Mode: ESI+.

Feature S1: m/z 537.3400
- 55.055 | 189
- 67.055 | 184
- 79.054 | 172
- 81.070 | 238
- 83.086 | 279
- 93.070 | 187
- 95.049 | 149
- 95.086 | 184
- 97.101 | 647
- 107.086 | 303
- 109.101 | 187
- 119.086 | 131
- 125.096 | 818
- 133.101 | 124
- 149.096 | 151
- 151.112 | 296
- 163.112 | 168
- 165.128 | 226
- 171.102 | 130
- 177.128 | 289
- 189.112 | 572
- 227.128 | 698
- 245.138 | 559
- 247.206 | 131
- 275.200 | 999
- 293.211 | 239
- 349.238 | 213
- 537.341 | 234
Tentative formulas, best first: C30H49O8+ (score 0.64, explains 100%); C28H50NaO8+ (score 0.21, explains 100%). If right, neutral C30H48O8, [M+H]+. Assuming C30H49O8+: assigned ions: 349.238 C21H33O4+, 293.211 C18H29O3+, 275.200 C18H27O2+, 247.206 C17H27O+, 245.138 C12H21O5+, 227.128 C12H19O4+, 189.112 C9H17O4+, 177.128 C12H17O+, 171.102 C9H15O3+, 165.128 C11H17O+, 163.112 C11H15O+, 151.112 C10H15O+, 149.096 C10H13O+, 119.086 C9H11+, 109.101 C8H13+, 107.086 C8H11+, 97.101 C7H13+, 95.086 C7H11+, 95.049 C6H7O+, 93.070 C7H9+, 83.086 C6H11+, 81.070 C6H9+, 79.054 C6H7+, 67.055 C5H7+, 55.055 C4H7+. RT 314 s.

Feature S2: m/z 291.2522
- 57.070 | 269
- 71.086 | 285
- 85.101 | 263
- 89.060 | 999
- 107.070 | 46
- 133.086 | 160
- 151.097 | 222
Tentatively 2-[2-(2-decoxyethoxy)ethoxy]ethanol, CCCCCCCCCCOCCOCCOCCO or a related isomer (C16H34O4, [M+H]+). RT 313 s.
Annotated peaks: 57.070 = C4H9+ | 71.086 = C5H11+ | 85.101 = C6H13+ | 107.070 = C4H11O3+ | 151.097 = C6H15O4+
Structure candidates for C16H34O4 [M+H]+, most likely first: 2-[2-(2-decoxyethoxy)ethoxy]ethanol, CCCCCCCCCCOCCOCCOCCO (54%) | 2-[2-(2-decan-2-yloxyethoxy)ethoxy]ethanol, CCCCCCCCC(C)OCCOCCOCCO (4%) | something else (42%)

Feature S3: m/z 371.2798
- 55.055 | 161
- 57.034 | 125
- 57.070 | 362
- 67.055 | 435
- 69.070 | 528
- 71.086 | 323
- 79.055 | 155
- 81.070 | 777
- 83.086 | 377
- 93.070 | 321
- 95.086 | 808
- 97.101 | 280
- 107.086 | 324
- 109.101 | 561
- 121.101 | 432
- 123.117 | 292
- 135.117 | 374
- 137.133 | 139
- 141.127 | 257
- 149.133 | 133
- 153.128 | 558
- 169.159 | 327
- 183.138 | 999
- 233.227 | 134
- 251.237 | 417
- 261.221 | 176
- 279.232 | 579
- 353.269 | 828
A weak lead: MG 18:2;O, C21H38O5, [M+H]+. RT 314 s.
Annotated peaks: 55.055 = C4H7+ | 57.034 = C3H5O+ | 57.070 = C4H9+ | 67.055 = C5H7+ | 69.070 = C5H9+ | 71.086 = C5H11+ | 79.055 = C6H7+ | 81.070 = C6H9+ | 83.086 = C6H11+ | 93.070 = C7H9+ | 95.086 = C7H11+ | 97.101 = C7H13+ | 107.086 = C8H11+ | 109.101 = C8H13+ | 123.117 = C9H15+ | 135.117 = C10H15+ | 137.133 = C10H17+ | 141.127 = C9H17O+ | 149.133 = C11H17+ | 153.128 = C10H17O+ | 169.159 = C11H21O+ | 183.138 = C11H19O2+ | 233.227 = C17H29+ | 251.237 = C17H31O+ | 261.221 = C18H29O+ | 279.232 = C18H31O2+ (loss of C3H8O3) | 353.269 = C21H37O4+ (loss of H2O)

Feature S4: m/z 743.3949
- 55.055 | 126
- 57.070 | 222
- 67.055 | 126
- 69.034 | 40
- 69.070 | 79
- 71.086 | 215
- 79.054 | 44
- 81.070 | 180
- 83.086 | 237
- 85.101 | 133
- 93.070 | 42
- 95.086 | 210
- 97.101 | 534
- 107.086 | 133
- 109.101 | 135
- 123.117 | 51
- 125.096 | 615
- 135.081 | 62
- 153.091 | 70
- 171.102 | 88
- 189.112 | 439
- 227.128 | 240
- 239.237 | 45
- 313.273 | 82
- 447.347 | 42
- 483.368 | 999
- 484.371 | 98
A weak lead: PI 25:1;O2, C34H63O15P, [M+H]+. RT 313 s.
Annotated peaks: 55.055 = C4H7+ | 57.070 = C4H9+ | 67.055 = C5H7+ | 69.034 = C4H5O+ | 69.070 = C5H9+ | 71.086 = C5H11+ | 79.054 = C6H7+ | 81.070 = C6H9+ | 83.086 = C6H11+ | 85.101 = C6H13+ | 93.070 = C7H9+ | 95.086 = C7H11+ | 97.101 = C7H13+ | 107.086 = C8H11+ | 109.101 = C8H13+ | 123.117 = C9H15+ | 153.091 = C9H13O2+ | 171.102 = C9H15O3+ | 189.112 = C9H17O4+ | 227.128 = C12H19O4+ | 239.237 = C16H31O+ | 313.273 = C19H37O3+ | 447.347 = C28H47O4+ | 483.368 = C28H51O6+

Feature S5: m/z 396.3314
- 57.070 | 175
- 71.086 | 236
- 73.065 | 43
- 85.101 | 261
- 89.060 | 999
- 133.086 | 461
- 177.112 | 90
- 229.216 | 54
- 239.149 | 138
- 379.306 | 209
Tentatively 2-[2-[2-[2-(2-decoxyethoxy)ethoxy]ethoxy]ethoxy]ethanol, CCCCCCCCCCOCCOCCOCCOCCOCCO or a related isomer (C20H42O6, [M+NH4]+). Likely class: Organooxygen compounds. RT 312 s.
Annotated peaks: 57.070 = C4H9+ | 71.086 = C5H11+ | 73.065 = C4H9O+ | 85.101 = C6H13+ | 89.060 = C4H9O2+ | 177.112 = C8H17O4+ | 239.149 = C10H23O6+ | 379.306 = C20H43O6+ (loss of NH3)
Structure candidates for C20H42O6 [M+NH4]+, most likely first: 2-[2-[2-[2-(2-decoxyethoxy)ethoxy]ethoxy]ethoxy]ethanol, CCCCCCCCCCOCCOCCOCCOCCOCCO (53%) | CCCCC(C)CCCCOCCOCCOCCOCCOCCO (6%) | CCCCCCC(C)CCOCCOCCOCCOCCOCCO (5%) | CC(C)CCCCCCCOCCOCCOCCOCCOCCO (4%) | CCCCCC(C)CCCOCCOCCOCCOCCOCCO (4%) | something else (28%)

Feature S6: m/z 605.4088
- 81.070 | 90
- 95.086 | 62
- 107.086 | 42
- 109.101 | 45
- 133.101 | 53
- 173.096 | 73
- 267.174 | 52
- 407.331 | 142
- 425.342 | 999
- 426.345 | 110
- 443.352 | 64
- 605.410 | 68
By mass alone: 95.086 C7H11+, 81.070 C6H9+. RT 314 s.

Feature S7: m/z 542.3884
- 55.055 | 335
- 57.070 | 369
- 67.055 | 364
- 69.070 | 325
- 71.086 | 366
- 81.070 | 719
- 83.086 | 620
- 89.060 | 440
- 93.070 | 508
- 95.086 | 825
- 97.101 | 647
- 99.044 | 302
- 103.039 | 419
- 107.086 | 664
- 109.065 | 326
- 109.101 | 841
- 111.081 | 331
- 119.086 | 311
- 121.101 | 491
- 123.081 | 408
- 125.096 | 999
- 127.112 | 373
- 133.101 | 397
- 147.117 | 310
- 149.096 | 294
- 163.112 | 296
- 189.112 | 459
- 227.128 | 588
C26H56NO10+; most likely C26H52O10 as [M+NH4]+. No structure assigned. A better scan would help confirm this. RT 313 s.
Annotated peaks: 55.055 = C4H7+ | 57.070 = C4H9+ | 67.055 = C5H7+ | 69.070 = C5H9+ | 71.086 = C5H11+ | 81.070 = C6H9+ | 83.086 = C6H11+ | 89.060 = C4H9O2+ | 93.070 = C7H9+ | 95.086 = C7H11+ | 97.101 = C7H13+ | 99.044 = C5H7O2+ | 103.039 = C4H7O3+ | 107.086 = C8H11+ | 109.065 = C7H9O+ | 109.101 = C8H13+ | 111.081 = C7H11O+ | 119.086 = C9H11+ | 127.112 = C8H15O+ | 147.117 = C11H15+ | 149.096 = C10H13O+ | 163.112 = C11H15O+ | 189.112 = C9H17O4+ | 227.128 = C12H19O4+
Structure candidates for C26H52O10 [M+NH4]+, most likely first: CCCCCCCCCCOCCOCCOCCOCCOCCOCCOCCOCC(=O)O (46%) | something else (54%)

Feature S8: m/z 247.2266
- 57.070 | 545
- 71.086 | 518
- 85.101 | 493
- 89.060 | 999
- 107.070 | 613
Tentatively 2-(2-decoxyethoxy)ethanol, CCCCCCCCCCOCCOCCO or a related isomer (C14H30O3, [M+H]+). RT 313 s.
Annotated peaks: 57.070 = C4H9+ | 71.086 = C5H11+ | 85.101 = C6H13+ | 107.070 = C4H11O3+
Structure candidates for C14H30O3 [M+H]+, most likely first: 2-(2-decoxyethoxy)ethanol, CCCCCCCCCCOCCOCCO (69%) | something else (31%)

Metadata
Organism: Homo sapiens
Acquired on: Q Exactive
Run details: material: arm skin; clinical group: healthy; extract: ethanol-water (9:1); method: C18 positive ESI, Q Exactive
Project: Amerindians UrbanizationGradient
